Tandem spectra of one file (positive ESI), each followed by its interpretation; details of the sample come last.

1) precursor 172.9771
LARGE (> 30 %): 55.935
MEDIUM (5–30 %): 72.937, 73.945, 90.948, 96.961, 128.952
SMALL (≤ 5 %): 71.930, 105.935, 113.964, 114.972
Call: Likely inorganic or metal-containing ion. Estimated probability 0.80. It comes off at 309 s.

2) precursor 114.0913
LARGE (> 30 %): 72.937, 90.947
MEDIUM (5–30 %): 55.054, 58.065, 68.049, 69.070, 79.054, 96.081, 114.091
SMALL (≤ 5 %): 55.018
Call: The ion is C6H12NO+. Much of the strong signal is not assigned to this ion. It comes off at 301 s.

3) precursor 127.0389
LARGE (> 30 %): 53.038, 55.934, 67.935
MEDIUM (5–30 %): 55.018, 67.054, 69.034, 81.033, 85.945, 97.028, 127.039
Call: The ion is C6H7O3+. Much of the strong signal is not assigned to this ion. It comes off at 305 s.

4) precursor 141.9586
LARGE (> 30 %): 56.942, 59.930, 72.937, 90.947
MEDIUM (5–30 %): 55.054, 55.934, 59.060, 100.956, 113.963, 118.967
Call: Likely inorganic or metal-containing ion. Estimated probability 0.80. It comes off at 309 s.

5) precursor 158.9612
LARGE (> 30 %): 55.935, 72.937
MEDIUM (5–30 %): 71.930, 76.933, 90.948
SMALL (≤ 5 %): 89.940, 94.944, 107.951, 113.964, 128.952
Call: Likely inorganic or metal-containing ion. Estimated probability 0.80. It comes off at 301 s.

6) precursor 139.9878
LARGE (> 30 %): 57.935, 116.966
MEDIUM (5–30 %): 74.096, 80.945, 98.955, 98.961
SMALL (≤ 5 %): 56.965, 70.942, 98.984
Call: Likely inorganic or metal-containing ion. Estimated probability 0.80. It comes off at 293 s.

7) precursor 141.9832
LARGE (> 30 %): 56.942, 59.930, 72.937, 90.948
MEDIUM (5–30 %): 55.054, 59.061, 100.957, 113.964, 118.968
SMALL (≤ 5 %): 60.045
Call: Likely inorganic or metal-containing ion. Estimated probability 0.80. It comes off at 291 s.

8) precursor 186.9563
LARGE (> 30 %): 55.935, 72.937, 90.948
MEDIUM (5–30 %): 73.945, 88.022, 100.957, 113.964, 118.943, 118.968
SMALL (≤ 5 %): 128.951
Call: Likely inorganic or metal-containing ion. Estimated probability 0.80. It comes off at 297 s.

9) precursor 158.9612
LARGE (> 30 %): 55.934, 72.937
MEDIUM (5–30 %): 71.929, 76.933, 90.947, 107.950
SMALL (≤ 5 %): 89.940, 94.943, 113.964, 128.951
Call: Likely inorganic or metal-containing ion. Estimated probability 0.80. It comes off at 292 s.

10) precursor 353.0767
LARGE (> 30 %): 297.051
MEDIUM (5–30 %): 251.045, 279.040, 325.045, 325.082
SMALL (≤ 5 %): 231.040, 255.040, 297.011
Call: Losses from the precursor: C2H4 to 325.045. Formula candidates: C18H13N2O6+, score 0.77. If right, neutral C18H12N2O6, [M+H]+. Under C18H13N2O6+: fragment formulas: 325.082 C17H13N2O5+, 325.045 C16H9N2O6+, 297.051 C15H9N2O5+. It comes off at 301 s.

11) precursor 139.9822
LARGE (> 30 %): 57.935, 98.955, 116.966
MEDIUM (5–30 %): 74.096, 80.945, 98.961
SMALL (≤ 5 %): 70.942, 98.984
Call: Likely inorganic or metal-containing ion. Estimated probability 0.80. It comes off at 292 s.

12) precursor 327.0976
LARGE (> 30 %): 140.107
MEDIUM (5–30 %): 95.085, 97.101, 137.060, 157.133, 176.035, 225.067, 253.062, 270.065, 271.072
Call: Low-mass fragments fit 137.060 C8H9O2+, 97.101 C7H13+, 95.085 C7H11+. It comes off at 310 s.

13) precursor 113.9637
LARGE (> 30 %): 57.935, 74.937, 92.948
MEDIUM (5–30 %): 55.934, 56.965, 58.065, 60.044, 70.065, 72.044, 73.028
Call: Likely inorganic or metal-containing ion. Estimated probability 0.80. It comes off at 300 s.

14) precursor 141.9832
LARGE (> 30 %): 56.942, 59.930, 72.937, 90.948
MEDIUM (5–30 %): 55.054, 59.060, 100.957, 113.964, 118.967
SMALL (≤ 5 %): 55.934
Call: Likely inorganic or metal-containing ion. Estimated probability 0.80. It comes off at 309 s.

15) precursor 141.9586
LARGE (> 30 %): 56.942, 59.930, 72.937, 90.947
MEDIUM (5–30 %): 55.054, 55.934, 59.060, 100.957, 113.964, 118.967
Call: Likely inorganic or metal-containing ion. Estimated probability 0.80. It comes off at 302 s.

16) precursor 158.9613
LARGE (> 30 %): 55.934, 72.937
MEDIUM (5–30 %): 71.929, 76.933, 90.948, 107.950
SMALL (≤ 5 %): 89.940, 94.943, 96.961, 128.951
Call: Likely inorganic or metal-containing ion. Estimated probability 0.80. It comes off at 310 s.

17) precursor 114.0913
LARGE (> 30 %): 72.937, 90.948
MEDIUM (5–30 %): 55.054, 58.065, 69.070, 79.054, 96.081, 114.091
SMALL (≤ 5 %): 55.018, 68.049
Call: The ion is C6H12NO+. Much of the strong signal is not assigned to this ion. It comes off at 296 s.

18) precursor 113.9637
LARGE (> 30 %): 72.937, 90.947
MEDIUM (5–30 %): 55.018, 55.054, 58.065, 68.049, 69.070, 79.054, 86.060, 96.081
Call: Reads as iron adduct ion (FeC2H4NO+). Estimated probability 0.97. It comes off at 304 s.

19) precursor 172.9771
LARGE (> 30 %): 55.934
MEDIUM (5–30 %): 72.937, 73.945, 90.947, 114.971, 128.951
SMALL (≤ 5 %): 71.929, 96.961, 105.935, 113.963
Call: Likely inorganic or metal-containing ion. Estimated probability 0.80. It comes off at 302 s.

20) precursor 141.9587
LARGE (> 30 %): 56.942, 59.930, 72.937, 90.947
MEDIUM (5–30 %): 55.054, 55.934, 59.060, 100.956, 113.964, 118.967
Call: Likely inorganic or metal-containing ion. Estimated probability 0.80. It comes off at 291 s.

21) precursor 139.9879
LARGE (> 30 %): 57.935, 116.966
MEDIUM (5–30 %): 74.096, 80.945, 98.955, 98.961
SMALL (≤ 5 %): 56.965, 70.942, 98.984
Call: Likely inorganic or metal-containing ion. Estimated probability 0.80. It comes off at 303 s.

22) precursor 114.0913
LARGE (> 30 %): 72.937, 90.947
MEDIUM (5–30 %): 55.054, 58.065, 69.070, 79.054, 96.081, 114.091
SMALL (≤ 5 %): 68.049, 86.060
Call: The ion is C6H12NO+. Much of the strong signal is not assigned to this ion. It comes off at 290 s.

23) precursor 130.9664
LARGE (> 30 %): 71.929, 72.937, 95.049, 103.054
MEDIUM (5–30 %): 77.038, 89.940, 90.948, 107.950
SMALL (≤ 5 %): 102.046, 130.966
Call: Likely inorganic or metal-containing ion. This scan alone may not settle the call. Estimated probability 0.78. It comes off at 300 s.

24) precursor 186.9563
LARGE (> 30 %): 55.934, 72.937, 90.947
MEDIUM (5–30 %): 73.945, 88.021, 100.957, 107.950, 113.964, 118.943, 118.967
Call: Likely inorganic or metal-containing ion. Estimated probability 0.80. It comes off at 301 s.

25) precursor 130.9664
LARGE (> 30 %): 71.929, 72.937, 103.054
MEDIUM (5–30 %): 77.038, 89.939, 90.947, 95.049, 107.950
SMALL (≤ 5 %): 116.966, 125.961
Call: Likely inorganic or metal-containing ion. Estimated probability 0.80. It comes off at 308 s.

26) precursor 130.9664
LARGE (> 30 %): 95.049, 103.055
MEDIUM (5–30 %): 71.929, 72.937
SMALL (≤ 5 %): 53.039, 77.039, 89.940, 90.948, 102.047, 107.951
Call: Likely inorganic or metal-containing ion. This scan alone may not settle the call. Estimated probability 0.78. It comes off at 298 s.

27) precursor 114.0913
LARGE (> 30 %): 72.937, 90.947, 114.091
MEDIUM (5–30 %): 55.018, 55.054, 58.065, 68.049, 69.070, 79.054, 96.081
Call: The ion is C6H12NO+. Much of the strong signal is not assigned to this ion. It comes off at 304 s.

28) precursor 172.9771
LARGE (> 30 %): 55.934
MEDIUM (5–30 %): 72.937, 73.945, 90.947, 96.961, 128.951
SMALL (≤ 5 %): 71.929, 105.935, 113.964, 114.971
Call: Likely inorganic or metal-containing ion. Estimated probability 0.80. It comes off at 290 s.

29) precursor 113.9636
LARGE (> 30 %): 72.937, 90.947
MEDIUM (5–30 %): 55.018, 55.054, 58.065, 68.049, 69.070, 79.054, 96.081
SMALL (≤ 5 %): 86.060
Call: Reads as iron adduct ion (FeC2H4NO+). Estimated probability 0.97. It comes off at 296 s.

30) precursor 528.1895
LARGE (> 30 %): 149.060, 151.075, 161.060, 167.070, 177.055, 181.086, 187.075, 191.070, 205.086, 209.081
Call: Tentative composition C24H34NO10S+. Estimated probability 0.74. It comes off at 306 s.
Assigned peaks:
- 209.081 C11H13O4+
- 205.086 C12H13O3+
- 191.070 C11H11O3+
- 187.075 C12H11O2+
- 181.086 C10H13O3+
- 177.055 C10H9O3+
- 167.070 C9H11O3+
- 161.060 C10H9O2+
- 151.075 C9H11O2+
- 149.060 C9H9O2+

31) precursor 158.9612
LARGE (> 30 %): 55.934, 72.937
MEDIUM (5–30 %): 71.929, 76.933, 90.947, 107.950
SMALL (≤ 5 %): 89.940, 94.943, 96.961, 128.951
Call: Likely inorganic or metal-containing ion. Estimated probability 0.80. It comes off at 295 s.

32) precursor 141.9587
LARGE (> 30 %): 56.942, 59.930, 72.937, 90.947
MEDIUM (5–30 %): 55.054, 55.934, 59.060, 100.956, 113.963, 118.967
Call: Likely inorganic or metal-containing ion. Estimated probability 0.80. It comes off at 297 s.

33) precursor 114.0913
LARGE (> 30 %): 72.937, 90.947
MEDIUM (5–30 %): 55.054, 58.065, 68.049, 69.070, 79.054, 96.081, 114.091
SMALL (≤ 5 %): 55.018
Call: The ion is C6H12NO+. Much of the strong signal is not assigned to this ion. It comes off at 309 s.

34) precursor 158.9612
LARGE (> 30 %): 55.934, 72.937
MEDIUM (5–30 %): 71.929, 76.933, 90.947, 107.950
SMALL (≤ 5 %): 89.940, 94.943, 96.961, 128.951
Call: Likely inorganic or metal-containing ion. Estimated probability 0.80. It comes off at 304 s.

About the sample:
Sample origin: Piper
MS platform: Orbitrap ID-X
Preparation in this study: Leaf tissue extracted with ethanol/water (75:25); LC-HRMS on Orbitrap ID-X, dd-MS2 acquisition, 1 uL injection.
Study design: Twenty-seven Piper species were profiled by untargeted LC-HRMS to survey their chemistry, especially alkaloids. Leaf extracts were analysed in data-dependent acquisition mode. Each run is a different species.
Sample metadata: material: leaf; extract: ethanol/water 75:25; method: LC-HRMS Orbitrap ID-X, dd-MS2, 1 uL injection
Dataset: Piper Plants LC-HRMS Screening
MassIVE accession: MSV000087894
